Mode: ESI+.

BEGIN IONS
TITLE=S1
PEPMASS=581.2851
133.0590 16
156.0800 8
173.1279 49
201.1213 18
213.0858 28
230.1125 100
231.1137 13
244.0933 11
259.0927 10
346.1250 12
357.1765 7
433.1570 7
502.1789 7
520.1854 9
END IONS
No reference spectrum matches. No confident formula. Fragments with one fitting formula: 156.0800 C11H10N+. RT 3.6 min.

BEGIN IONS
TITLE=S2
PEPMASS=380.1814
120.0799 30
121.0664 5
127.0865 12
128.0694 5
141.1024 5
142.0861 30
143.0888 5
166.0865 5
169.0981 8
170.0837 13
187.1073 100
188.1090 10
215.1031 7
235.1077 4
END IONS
Best ion formula, uncertain: C18H26N3O6+. (p = 0.56). RT 3.3 min.
Fragment ions: 120.0799 = C8H10N+; 127.0865 = C6H11N2O+; 128.0694 = C6H10NO2+; 141.1024 = C7H13N2O+; 142.0861 = C7H12NO2+; 166.0865 = C9H12NO2+; 170.0837 = C11H10N2+•; 187.1073 = C8H15N2O3+; 215.1031 = C9H15N2O4+; 235.1077 = C12H15N2O3+
Chance of each structure for C18H25N3O6 [M+H]+: Val-Asp-Phe, CC(C)C(N)C(=O)NC(CC(=O)O)C(=O)NC(Cc1ccccc1)C(=O)O, p=14%; Asp-Val-Phe, CC(C)C(NC(=O)C(N)CC(=O)O)C(=O)NC(Cc1ccccc1)C(=O)O, p=5%; none of these, p=81%

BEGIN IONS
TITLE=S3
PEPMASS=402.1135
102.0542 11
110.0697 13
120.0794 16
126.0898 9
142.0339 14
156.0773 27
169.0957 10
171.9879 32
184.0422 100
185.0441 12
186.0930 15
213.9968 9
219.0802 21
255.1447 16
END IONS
Best ion formula, uncertain: C16H24N3O5S2+. (p = 0.56). RT 3.0 min.
Fragment ions: 102.0542 = C4H8NO2+; 171.9879 = C6H6NOS2+; 184.0422 = C8H10NO2S+; 255.1447 = C13H21NO4+•
Chance of each structure for C16H20N2O5S2 [M+NH4]+: N-[2-[2-(benzenesulfonamido)ethoxy]ethyl]benzenesulfonamide, O=S(=O)(NCCOCCNS(=O)(=O)c1ccccc1)c1ccccc1, p=39%; none of these, p=61%

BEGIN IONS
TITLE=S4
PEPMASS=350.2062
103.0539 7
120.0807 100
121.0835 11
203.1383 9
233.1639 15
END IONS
Likely formula C18H27N3O4 ([M+H]+, ion C18H28N3O4+). (p = 0.94). RT 3.1 min.
Fragment ions: 103.0539 = C8H7+; 120.0807 = C8H10N+; 203.1383 = C9H19N2O3+; 233.1639 = C14H21N2O+
Chance of each structure for C18H27N3O4 [M+H]+: Phe-Leu-Ala, CC(C)CC(NC(=O)C(N)Cc1ccccc1)C(=O)NC(C)C(=O)O, p=14%; Phe-Ala-Ile, CCC(C)C(NC(=O)C(C)NC(=O)C(N)Cc1ccccc1)C(=O)O, p=7%; Phe-Ile-Ala, CCC(C)C(NC(=O)C(N)Cc1ccccc1)C(=O)NC(C)C(=O)O, p=6%; none of these, p=73%

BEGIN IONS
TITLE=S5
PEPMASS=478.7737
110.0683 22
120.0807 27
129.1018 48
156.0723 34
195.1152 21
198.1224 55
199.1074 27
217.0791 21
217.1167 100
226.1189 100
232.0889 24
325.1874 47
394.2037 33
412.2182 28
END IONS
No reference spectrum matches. No confident formula. Fragments with one fitting formula: 120.0807 C8H10N+. Commonly read as 120.0807 (phenylalanine immonium), though other structures fit. RT 3.0 min.

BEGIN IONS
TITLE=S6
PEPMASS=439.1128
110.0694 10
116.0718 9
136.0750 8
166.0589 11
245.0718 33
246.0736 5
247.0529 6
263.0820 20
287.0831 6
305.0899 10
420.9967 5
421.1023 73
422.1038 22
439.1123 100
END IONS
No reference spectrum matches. Formula candidates: C14H23N4O10S+ (76% of fragment height). Neutral losses: H2O to 421.1023, C6H8O6 to 263.0820. RT 2.9 min.

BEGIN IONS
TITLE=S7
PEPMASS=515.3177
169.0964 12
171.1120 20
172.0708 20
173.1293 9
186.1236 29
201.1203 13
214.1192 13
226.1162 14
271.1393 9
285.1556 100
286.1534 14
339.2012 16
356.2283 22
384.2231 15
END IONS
Best ion formula, uncertain: C23H43N6O7+. (p = 0.54). RT 3.7 min.
Fragment ions: 169.0964 = C8H13N2O2+; 171.1120 = C8H15N2O2+; 172.0708 = C6H10N3O3+; 186.1236 = C8H16N3O2+; 271.1393 = C11H19N4O4+; 285.1556 = C12H21N4O4+; 339.2012 = C16H27N4O4+; 356.2283 = C16H30N5O4+; 384.2231 = C17H30N5O5+

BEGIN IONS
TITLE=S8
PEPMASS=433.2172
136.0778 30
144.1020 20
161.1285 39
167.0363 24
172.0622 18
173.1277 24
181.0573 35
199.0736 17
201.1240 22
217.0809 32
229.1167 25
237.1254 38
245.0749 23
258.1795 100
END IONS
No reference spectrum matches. No confident formula. Fragments with one fitting formula: 144.1020 C7H14NO2+. RT 3.2 min.

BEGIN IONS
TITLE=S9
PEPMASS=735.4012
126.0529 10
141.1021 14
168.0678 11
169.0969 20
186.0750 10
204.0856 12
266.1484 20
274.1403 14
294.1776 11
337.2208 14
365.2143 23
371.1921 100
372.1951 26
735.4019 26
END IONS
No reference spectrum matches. No confident formula. Fragments with one fitting formula: 169.0969 C8H13N2O2+, 141.1021 C7H13N2O+. RT 2.8 min.

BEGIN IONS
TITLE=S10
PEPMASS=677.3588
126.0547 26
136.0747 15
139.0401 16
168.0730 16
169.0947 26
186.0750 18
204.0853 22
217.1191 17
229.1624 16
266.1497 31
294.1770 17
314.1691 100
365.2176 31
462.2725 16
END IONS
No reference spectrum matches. No confident formula. RT 2.9 min.

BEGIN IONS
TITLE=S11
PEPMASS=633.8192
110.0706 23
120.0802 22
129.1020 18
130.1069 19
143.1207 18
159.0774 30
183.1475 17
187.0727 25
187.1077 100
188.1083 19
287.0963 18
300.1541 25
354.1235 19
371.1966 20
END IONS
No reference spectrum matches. No confident formula. Fragments with one fitting formula: 129.1020 C6H13N2O+, 120.0802 C8H10N+, 110.0706 C5H8N3+. Commonly read as 120.0802 (phenylalanine immonium), 110.0706 (histidine immonium), though other structures fit. RT 3.5 min.

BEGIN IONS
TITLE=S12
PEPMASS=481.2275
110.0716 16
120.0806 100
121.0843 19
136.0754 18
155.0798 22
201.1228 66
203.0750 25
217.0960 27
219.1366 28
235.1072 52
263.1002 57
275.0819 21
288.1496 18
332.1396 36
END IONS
Likely formula C22H32N4O8 ([M+H]+, ion C22H33N4O8+). Likely class: Polypeptides. A better scan would help confirm this. (p = 0.88). RT 3.5 min.
Fragment ions: 110.0716 = C5H8N3+; 120.0806 = C8H10N+; 136.0754 = C8H10NO+; 201.1228 = C9H17N2O3+; 217.0960 = C12H13N2O2+; 219.1366 = C14H19O2+; 235.1072 = C12H15N2O3+; 288.1496 = C19H18N3+; 332.1396 = C20H18N3O2+
Chance of each structure for C22H32N4O8 [M+H]+: CCC(C)C(NC(=O)C(CO)NC(=O)C(Cc1ccccc1)NC(=O)C(N)CC(=O)O)C(=O)O, p=6%; CC(C)CC(NC(=O)C(CC(=O)O)NC(=O)C(N)Cc1ccccc1)C(=O)NC(CO)C(=O)O (in silico), p=4%; none of these, p=90%

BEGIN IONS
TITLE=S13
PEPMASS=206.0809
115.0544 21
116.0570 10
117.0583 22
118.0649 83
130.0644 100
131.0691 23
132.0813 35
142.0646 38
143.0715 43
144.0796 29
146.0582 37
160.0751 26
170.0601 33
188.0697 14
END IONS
Likely Indolelactic acid, O=C(O)C(O)Cc1c[nH]c2ccccc12 (C11H11NO3, [M+H]+). Likely class: Indoles and derivatives. (p = 0.88). RT 3.6 min.
Fragment ions: 115.0544 = C9H7+; 118.0649 = C8H8N+ from *c1c[nH]c2ccccc12; 130.0644 = C9H8N+ indolylmethyl (quinolinium); 132.0813 = C9H10N+ from *Cc1c[nH]c2ccccc12; 142.0646 = C10H8N+; 144.0796 = C10H10N+; 160.0751 = C10H10NO+; 170.0601 = C11H8NO+; 188.0697 = C11H10NO2+
Chance of each structure for C11H11NO3 [M+H]+: Indolelactic acid, O=C(O)C(O)Cc1c[nH]c2ccccc12, p=88%; none of these, p=12%

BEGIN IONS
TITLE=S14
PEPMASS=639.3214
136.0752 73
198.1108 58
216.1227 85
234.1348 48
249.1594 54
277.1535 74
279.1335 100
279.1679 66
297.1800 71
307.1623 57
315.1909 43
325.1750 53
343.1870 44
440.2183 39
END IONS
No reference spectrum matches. No confident formula. RT 3.2 min.

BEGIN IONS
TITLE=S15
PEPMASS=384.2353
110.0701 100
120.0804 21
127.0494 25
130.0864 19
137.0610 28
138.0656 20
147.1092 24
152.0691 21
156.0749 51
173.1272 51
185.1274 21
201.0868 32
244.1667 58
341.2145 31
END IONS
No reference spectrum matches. No confident formula. Fragments with one fitting formula: 138.0656 C6H8N3O+, 130.0864 C6H12NO2+, 127.0494 C5H7N2O2+, 120.0804 C8H10N+. Commonly read as 120.0804 (phenylalanine immonium), though other structures fit. RT 2.8 min.

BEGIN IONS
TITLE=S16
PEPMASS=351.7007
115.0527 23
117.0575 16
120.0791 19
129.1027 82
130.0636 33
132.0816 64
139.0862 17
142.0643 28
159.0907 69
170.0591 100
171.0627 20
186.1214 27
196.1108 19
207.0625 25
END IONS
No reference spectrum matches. No confident formula. Fragments with one fitting formula: 142.0643 C10H8N+, 129.1027 C6H13N2O+. RT 3.5 min.

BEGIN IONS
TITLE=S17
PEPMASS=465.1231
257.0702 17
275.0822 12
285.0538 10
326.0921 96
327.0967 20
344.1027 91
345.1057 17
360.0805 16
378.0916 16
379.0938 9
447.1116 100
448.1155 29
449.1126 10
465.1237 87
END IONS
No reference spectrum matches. No confident formula. Neutral losses: H2O to 447.1116. RT 3.7 min.

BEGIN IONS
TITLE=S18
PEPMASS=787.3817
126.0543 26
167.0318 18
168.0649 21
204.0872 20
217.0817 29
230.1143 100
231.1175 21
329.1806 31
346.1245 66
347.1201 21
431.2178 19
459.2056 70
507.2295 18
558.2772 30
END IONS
Best ion formula, uncertain: C33H55N8O14+. A better scan would help confirm this. (p = 0.75). RT 3.1 min.
Fragment ions: 126.0543 = C6H8NO2+; 168.0649 = C8H10NO3+

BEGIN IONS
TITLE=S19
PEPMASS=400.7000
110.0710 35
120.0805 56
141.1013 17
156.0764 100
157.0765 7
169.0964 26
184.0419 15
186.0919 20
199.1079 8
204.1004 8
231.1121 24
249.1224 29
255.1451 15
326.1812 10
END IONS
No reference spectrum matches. No confident formula. Fragments with one fitting formula: 156.0764 C6H10N3O2+, 120.0805 C8H10N+, 110.0710 C5H8N3+. Commonly read as 120.0805 (phenylalanine immonium), 110.0710 (histidine immonium), though other structures fit. RT 3.0 min.

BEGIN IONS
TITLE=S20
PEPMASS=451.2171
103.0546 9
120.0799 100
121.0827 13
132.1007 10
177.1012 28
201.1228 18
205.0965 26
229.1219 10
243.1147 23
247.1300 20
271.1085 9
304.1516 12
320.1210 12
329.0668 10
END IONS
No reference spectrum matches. No confident formula. Fragments with one fitting formula: 120.0799 C8H10N+, 103.0546 C8H7+. Commonly read as 120.0799 (phenylalanine immonium), though other structures fit. RT 3.7 min.

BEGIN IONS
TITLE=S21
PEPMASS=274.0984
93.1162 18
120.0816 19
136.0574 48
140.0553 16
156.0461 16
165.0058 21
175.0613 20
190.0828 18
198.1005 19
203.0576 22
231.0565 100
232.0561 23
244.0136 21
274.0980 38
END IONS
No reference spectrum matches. No confident formula. RT 3.4 min.

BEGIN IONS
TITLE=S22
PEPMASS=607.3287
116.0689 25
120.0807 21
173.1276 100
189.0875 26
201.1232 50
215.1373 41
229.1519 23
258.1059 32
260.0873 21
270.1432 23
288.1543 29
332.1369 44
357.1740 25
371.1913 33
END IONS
Likely formula C25H46N6O11 ([M+H]+, ion C25H47N6O11+). A better scan would help confirm this. (p = 0.88). RT 3.5 min.
Fragment ions: 120.0807 = C8H10N+; 173.1276 = C8H17N2O2+; 201.1232 = C9H17N2O3+; 260.0873 = C9H14N3O6+; 270.1432 = C12H20N3O4+; 288.1543 = C12H22N3O5+

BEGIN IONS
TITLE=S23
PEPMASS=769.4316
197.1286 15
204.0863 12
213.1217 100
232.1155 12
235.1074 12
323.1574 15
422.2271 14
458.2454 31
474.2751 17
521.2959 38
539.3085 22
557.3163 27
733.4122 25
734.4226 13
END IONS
Best ion formula, uncertain: C34H62N6NaO12+. This ion alone may not settle the call. (p = 0.67). RT 3.5 min.
Fragment ions: 235.1074 = C12H15N2O3+

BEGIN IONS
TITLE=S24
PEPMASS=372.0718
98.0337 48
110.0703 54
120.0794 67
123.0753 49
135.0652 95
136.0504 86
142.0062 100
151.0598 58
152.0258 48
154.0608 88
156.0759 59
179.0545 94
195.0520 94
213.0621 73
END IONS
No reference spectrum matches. No confident formula. Fragments with one fitting formula: 156.0759 C6H10N3O2+, 110.0703 C5H8N3+. Commonly read as 110.0703 (histidine immonium), though other structures fit. RT 2.9 min.

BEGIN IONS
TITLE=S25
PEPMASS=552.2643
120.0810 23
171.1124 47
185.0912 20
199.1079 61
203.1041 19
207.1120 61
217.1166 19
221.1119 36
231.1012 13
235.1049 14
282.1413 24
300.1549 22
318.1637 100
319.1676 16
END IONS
Likely formula C25H37N5O9 ([M+H]+, ion C25H38N5O9+). (p = 0.88). RT 2.9 min.
Fragment ions: 120.0810 = C8H10N+; 171.1124 = C8H15N2O2+; 185.0912 = C8H13N2O3+; 199.1079 = C9H15N2O3+; 203.1041 = C11H13N3O+•; 207.1120 = C11H15N2O2+; 221.1119 = C8H17N2O5+; 231.1012 = C14H15O3+; 300.1549 = C13H22N3O5+; 318.1637 = C13H24N3O6+
Chance of each structure for C25H37N5O9 [M+H]+: CC(O)C(NC(=O)C(NC(=O)C1CCCN1C(=O)C(Cc1ccccc1)NC(=O)C(N)CO)C(C)O)C(=O)O (in silico), p=19%; none of these, p=81%

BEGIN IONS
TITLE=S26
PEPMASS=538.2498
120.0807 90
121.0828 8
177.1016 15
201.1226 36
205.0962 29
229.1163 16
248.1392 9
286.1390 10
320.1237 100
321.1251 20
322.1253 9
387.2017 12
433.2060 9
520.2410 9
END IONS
Best ion formula, uncertain: C24H36N5O9+. (p = 0.77). RT 3.2 min.
Fragment ions: 120.0807 = C8H10N+; 177.1016 = C10H13N2O+; 201.1226 = C9H17N2O3+; 205.0962 = C11H13N2O2+; 229.1163 = C8H15N5O3+•; 248.1392 = C13H18N3O2+; 286.1390 = C12H20N3O5+; 320.1237 = C15H18N3O5+; 433.2060 = C21H29N4O6+; 520.2410 = C24H34N5O8+
Chance of each structure for C24H35N5O9 [M+H]+: CCC(C)C(N)C(=O)NC(CC(=O)O)C(=O)NCC(=O)NC(Cc1ccccc1)C(=O)NC(CO)C(=O)O (in silico), p=6%; CC(C)C(NC(=O)C(NC(=O)C(CC(=O)O)NC(=O)CNC(=O)C(N)Cc1ccccc1)C(C)O)C(=O)O (in silico), p=4%; none of these, p=90%

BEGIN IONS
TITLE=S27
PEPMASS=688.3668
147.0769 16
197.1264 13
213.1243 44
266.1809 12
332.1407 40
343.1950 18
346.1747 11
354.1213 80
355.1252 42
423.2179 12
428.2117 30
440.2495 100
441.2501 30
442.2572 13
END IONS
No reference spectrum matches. No confident formula. RT 3.5 min.

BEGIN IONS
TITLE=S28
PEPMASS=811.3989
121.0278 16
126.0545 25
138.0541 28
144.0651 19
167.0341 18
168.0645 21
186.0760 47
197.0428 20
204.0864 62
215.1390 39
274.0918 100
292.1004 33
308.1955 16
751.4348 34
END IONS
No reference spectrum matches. No confident formula. Fragments with one fitting formula: 144.0651 C6H10NO3+. RT 3.6 min.

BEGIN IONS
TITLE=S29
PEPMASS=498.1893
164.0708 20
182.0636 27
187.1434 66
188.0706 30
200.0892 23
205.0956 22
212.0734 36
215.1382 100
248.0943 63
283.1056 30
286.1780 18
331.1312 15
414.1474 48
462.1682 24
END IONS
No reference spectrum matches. No confident formula. Neutral losses: 2 H2O to 462.1682. RT 3.2 min.

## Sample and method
Listed for the study as a whole: Homo sapiens, Rattus norvegicus
Instrument: maXis
Preparation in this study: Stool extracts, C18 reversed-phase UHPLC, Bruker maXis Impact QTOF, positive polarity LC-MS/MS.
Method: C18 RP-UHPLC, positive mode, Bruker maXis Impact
Material: stool
Title: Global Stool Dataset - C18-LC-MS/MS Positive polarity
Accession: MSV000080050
